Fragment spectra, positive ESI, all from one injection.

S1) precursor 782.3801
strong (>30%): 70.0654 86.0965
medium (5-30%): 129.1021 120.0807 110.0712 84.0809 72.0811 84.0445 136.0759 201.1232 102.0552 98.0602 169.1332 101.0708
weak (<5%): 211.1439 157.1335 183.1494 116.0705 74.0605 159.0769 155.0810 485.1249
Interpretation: Ion C35H53N9NaO10+, likely [M+Na]+ of C35H53N9O10; structure open. Another ion of the same compound would help confirm this. Estimated probability 0.71. RT = 3.2 min.
Assigned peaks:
211.1439: C11H19N2O2+
201.1232: C9H17N2O3+
183.1494: C10H19N2O+
169.1332: C9H17N2O+
159.0769: C6H11N2O3+
157.1335: C8H17N2O+
155.0810: C7H11N2O2+
136.0759: C8H10NO+
120.0807: C8H10N+
116.0705: C5H10NO2+
110.0712: C5H8N3+
102.0552: C4H8NO2+
101.0708: C4H9N2O+
98.0602: C5H8NO+
86.0965: C5H12N+
84.0809: C5H10N+
84.0445: C4H6NO+
74.0605: C3H8NO+
72.0811: C4H10N+
70.0654: C4H8N+

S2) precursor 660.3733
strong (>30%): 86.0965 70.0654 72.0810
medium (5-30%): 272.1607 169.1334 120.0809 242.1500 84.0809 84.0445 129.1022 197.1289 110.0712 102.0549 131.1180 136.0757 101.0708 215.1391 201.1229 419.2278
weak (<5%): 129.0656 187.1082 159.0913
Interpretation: Ion C32H50N7O8+, likely [M+H]+ of C32H49N7O8; structure open. Likely class: Polypeptides. Estimated probability 0.90. RT = 3.2 min.
Assigned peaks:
419.2278: C21H31N4O5+
272.1607: C12H22N3O4+
242.1500: C11H20N3O3+
215.1391: C10H19N2O3+
201.1229: C9H17N2O3+
197.1289: C10H17N2O2+
169.1334: C9H17N2O+
136.0757: C8H10NO+
131.1180: C6H15N2O+
120.0809: C8H10N+
110.0712: C5H8N3+
102.0549: C4H8NO2+
101.0708: C4H9N2O+
86.0965: C5H12N+
84.0809: C5H10N+
84.0445: C4H6NO+
72.0810: C4H10N+
70.0654: C4H8N+
Ranked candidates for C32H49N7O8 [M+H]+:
CC(C)CC(N)C(=O)NC(CCC(N)=O)C(=O)NC(Cc1ccccc1)C(=O)N1CCCC1C(=O)NC(C(=O)NCC(=O)O)C(C)C (in silico): 15%
other: 85%

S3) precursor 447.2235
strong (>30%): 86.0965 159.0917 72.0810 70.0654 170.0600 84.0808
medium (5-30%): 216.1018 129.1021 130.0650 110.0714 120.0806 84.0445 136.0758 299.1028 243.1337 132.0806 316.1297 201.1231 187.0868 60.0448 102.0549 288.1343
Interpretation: [M+H]+ of C22H30N4O6; a weak lead is CCC(C)C(NC(=O)C(CCC(=O)O)NC(=O)C(N)Cc1c[nH]c2ccccc12)C(=O)O or something close to it. A better scan would help confirm this. Estimated probability 0.52. RT = 3.2 min.
Assigned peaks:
316.1297: C16H18N3O4+
299.1028: C16H15N2O4+
288.1343: C15H18N3O3+
243.1337: C11H19N2O4+
216.1018: C13H14NO2+
201.1231: C9H17N2O3+
187.0868: C11H11N2O+
170.0600: C11H8NO+
159.0917: C10H11N2+
136.0758: C8H10NO+
132.0806: C9H10N+
130.0650: C9H8N+
120.0806: C8H10N+
110.0714: C5H8N3+
102.0549: C4H8NO2+
86.0965: C5H12N+
84.0808: C5H10N+
84.0445: C4H6NO+
72.0810: C4H10N+
70.0654: C4H8N+
60.0448: C2H6NO+
Ranked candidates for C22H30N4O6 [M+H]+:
CCC(C)C(NC(=O)C(CCC(=O)O)NC(=O)C(N)Cc1c[nH]c2ccccc12)C(=O)O: 22%
CC(C)CC(NC(=O)C(CCC(=O)O)NC(=O)C(N)Cc1c[nH]c2ccccc12)C(=O)O: 6%
other: 72%

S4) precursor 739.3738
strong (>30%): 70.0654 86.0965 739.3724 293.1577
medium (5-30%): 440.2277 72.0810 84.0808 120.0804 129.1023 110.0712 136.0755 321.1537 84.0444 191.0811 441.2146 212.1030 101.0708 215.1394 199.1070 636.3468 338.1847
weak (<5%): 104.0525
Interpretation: Ion formula probably C34H52N8NaO9+. Another ion of the same compound would help confirm this. Estimated probability 0.70. RT = 3.2 min.
Assigned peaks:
739.3724: C34H52N8NaO9+ (precursor)
636.3468: C31H47N7NaO6+
338.1847: C18H25N3NaO2+
215.1394: C10H19N2O3+
212.1030: C9H14N3O3+
199.1070: C9H15N2O3+
191.0811: C10H11N2O2+
136.0755: C8H10NO+
120.0804: C8H10N+
110.0712: C5H8N3+
101.0708: C4H9N2O+
86.0965: C5H12N+
84.0808: C5H10N+
84.0444: C4H6NO+
72.0810: C4H10N+
70.0654: C4H8N+

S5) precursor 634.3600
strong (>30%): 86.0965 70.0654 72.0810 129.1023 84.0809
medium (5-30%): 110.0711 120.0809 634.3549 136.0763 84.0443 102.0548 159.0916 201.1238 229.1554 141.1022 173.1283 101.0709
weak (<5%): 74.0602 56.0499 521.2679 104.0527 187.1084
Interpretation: Fragments with one fitting formula: 173.1283 C8H17N2O2+, 159.0916 C10H11N2+, 141.1022 C7H13N2O+, 136.0763 C8H10NO+, 120.0809 C8H10N+, 110.0711 C5H8N3+, 102.0548 C4H8NO2+, 101.0709 C4H9N2O+, 86.0965 C5H12N+, 84.0809 C5H10N+, 84.0443 C4H6NO+, 72.0810 C4H10N+, 70.0654 C4H8N+. Commonly read as 120.0809 (phenylalanine immonium), 110.0711 (histidine immonium), 86.0965 (leucine or isoleucine immonium), though other structures fit. RT = 3.3 min

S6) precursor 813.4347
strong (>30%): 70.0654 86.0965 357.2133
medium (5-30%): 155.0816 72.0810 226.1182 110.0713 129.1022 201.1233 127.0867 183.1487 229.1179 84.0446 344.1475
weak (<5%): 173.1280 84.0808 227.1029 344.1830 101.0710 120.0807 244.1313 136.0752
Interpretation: Ion formula probably C36H61N8O13+. Estimated probability 0.59. RT = 3.3 min.
Assigned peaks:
344.1830: C16H22N7O2+
344.1475: C15H18N7O3+
229.1179: C10H17N2O4+
227.1029: C10H15N2O4+
226.1182: C10H16N3O3+
201.1233: C9H17N2O3+
183.1487: C10H19N2O+
173.1280: C8H17N2O2+
155.0816: C7H11N2O2+
127.0867: C6H11N2O+
110.0713: C5H8N3+
86.0965: C5H12N+
84.0808: C5H10N+
84.0446: C4H6NO+
72.0810: C4H10N+
70.0654: C4H8N+

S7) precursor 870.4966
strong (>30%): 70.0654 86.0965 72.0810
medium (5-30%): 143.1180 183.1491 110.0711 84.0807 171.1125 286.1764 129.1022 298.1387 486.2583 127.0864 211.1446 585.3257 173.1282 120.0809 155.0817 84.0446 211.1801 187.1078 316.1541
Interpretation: Fragments with one fitting formula: 173.1282 C8H17N2O2+, 171.1125 C8H15N2O2+, 155.0817 C7H11N2O2+, 143.1180 C7H15N2O+, 127.0864 C6H11N2O+, 120.0809 C8H10N+, 110.0711 C5H8N3+, 86.0965 C5H12N+, 84.0807 C5H10N+, 84.0446 C4H6NO+, 72.0810 C4H10N+, 70.0654 C4H8N+. Commonly read as 110.0711 (histidine immonium), 86.0965 (leucine or isoleucine immonium), 84.0807 (lysine or pipecolate immonium), though other structures fit. RT = 3.3 min

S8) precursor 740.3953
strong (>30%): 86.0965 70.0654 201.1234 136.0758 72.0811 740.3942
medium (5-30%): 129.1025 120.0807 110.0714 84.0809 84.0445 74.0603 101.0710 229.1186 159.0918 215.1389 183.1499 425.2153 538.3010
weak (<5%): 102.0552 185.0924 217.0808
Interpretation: Ion formula probably C35H55N7NaO9+. Another ion of the same compound would help confirm this. Estimated probability 0.72. RT = 3.3 min.
Assigned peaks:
740.3942: C35H55N7NaO9+ (precursor)
217.0808: C7H10N6NaO+
215.1389: C10H19N2O3+
201.1234: C9H17N2O3+
185.0924: C8H13N2O3+
183.1499: C10H19N2O+
159.0918: C10H11N2+
136.0758: C8H10NO+
120.0807: C8H10N+
110.0714: C5H8N3+
102.0552: C4H8NO2+
101.0710: C4H9N2O+
86.0965: C5H12N+
84.0809: C5H10N+
84.0445: C4H6NO+
74.0603: C3H8NO+
72.0811: C4H10N+
70.0654: C4H8N+

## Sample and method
Source: Mus musculus
MS platform: Q Exactive
Preparation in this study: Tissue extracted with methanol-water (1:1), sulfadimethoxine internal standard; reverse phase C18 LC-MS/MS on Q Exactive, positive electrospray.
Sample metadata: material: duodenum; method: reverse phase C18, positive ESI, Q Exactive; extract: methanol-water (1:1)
Project: ABX 3D Mouse Plates 1-16
Keywords: 3DMouse
